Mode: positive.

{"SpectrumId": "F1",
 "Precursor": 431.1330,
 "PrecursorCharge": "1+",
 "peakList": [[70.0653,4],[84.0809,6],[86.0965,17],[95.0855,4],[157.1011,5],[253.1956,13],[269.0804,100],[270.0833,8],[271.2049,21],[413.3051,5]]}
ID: Neutral losses: C6H10O5 to 269.0804. By mass alone: 86.0965 C5H12N+, 84.0809 C5H10N+. Formula: undetermined. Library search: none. Observed at 3.6 min.

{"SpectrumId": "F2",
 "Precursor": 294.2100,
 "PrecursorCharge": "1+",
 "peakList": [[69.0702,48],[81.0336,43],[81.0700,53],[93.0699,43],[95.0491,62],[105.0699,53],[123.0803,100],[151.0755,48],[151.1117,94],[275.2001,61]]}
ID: By mass alone: 93.0699 C7H9+, 81.0700 C6H9+, 81.0336 C5H5O+, 69.0702 C5H9+. Ranked ion formulas (unconfirmed): C14H32NO3S+, score 0.11. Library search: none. Observed at 3.6 min.

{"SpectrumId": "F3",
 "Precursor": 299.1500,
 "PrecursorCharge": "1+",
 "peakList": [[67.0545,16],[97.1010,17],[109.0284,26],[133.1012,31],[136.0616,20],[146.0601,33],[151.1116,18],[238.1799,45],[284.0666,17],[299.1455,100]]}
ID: By mass alone: 151.1116 C10H15O+, 136.0616 C5H6N5+, 133.1012 C10H13+, 109.0284 C6H5O2+, 97.1010 C7H13+, 67.0545 C5H7+. Formula: undetermined. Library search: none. Observed at 3.6 min.

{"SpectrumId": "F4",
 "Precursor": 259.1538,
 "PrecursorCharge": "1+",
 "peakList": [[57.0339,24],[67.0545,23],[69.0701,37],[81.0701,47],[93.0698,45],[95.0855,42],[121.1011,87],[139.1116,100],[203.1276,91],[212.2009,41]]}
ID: C13H23O5+; most likely C13H22O5 as [M+H]+. No structure assigned. Estimated probability 0.73. Observed at 3.6 min.
Peaks:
  203.1276: C10H19O4+
  139.1116: C9H15O+
  121.1011: C9H13+
  95.0855: C7H11+
  93.0698: C7H9+
  81.0701: C6H9+
  69.0701: C5H9+
  67.0545: C5H7+
  57.0339: C3H5O+
Ranked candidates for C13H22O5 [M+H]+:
  10-(oxiran-2-ylmethoxy)-10-oxodecanoic acid, O=C(O)CCCCCCCCC(=O)OCC1CO1 10%
  other 90%

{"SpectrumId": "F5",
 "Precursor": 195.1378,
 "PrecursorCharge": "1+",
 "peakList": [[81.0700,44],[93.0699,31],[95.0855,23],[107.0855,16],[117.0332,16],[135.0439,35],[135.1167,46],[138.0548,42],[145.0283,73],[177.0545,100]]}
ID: Neutral losses: C2H4O2 to 135.1167. By mass alone: 135.1167 C10H15+, 107.0855 C8H11+, 95.0855 C7H11+, 93.0699 C7H9+, 81.0700 C6H9+. Formula: undetermined. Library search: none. Observed at 3.6 min.

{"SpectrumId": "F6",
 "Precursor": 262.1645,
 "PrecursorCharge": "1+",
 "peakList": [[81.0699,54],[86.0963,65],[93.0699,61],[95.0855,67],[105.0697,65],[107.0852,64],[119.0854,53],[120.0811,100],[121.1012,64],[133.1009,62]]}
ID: Ion formula probably C12H24NO5+. Estimated probability 0.84. Observed at 3.6 min.
Peaks:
  133.1009: C10H13+
  121.1012: C9H13+
  120.0811: C8H10N+
  119.0854: C9H11+
  107.0852: C8H11+
  105.0697: C8H9+
  95.0855: C7H11+
  93.0699: C7H9+
  86.0963: C5H12N+
  81.0699: C6H9+

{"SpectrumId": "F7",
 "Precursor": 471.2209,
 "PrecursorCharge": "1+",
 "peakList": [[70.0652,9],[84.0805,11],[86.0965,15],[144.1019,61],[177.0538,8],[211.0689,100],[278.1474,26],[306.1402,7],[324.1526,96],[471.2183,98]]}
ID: By mass alone: 144.1019 C7H14NO2+, 86.0965 C5H12N+, 84.0805 C5H10N+, 70.0652 C4H8N+. Formula: undetermined. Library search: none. Observed at 3.6 min.

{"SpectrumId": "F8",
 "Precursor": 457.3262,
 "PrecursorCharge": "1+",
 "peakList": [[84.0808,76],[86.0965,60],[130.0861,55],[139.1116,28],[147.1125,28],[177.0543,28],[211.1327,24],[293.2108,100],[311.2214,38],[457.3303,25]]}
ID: Ion formula probably C24H45N2O6+. Estimated probability 0.56. Observed at 3.6 min.
Peaks:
  457.3303: precursor
  311.2214: C18H31O4+
  293.2108: C18H29O3+
  211.1327: C12H19O3+
  177.0543: C10H9O3+
  147.1125: C6H15N2O2+
  139.1116: C9H15O+
  130.0861: C6H12NO2+
  86.0965: C5H12N+
  84.0808: C5H10N+

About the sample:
Source given for the study: C57BL/6N
Acquired on: Q Exactive
Study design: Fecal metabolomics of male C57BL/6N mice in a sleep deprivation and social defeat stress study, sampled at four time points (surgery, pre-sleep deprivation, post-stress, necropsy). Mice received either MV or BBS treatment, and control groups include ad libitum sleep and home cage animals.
Time: necropsy
Extract: methanol-water (1:1)
Method: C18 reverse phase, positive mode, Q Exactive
Latitude and longitude as deposited: 42.06 N, 87.67 W
Material: control food
Title: ONR Primary - Stool
